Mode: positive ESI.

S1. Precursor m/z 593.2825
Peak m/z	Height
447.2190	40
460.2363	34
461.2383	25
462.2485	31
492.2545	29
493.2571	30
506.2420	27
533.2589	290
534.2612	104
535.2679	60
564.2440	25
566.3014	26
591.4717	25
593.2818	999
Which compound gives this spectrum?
Tentative composition C31H42N2NaO8+. (p = 0.58). Retention 12.3 min.
Peak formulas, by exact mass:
447.2190: C28H31O5+ (C3H11N2NaO3 lost)
461.2383: C26H34N2NaO4+ (C5H8O4 lost)
533.2589: C29H38N2NaO6+ (C2H4O2 lost)
535.2679: C30H40NaO7+ (CH2N2O lost)
593.2818: precursor

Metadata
Organisms in the study include: Homo sapiens, Rattus norvegicus
MS platform: maXis
Preparation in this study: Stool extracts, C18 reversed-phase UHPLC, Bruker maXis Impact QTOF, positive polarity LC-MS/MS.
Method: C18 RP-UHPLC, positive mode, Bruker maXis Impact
Material: stool
Dataset: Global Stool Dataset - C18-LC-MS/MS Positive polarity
Tags: Stool
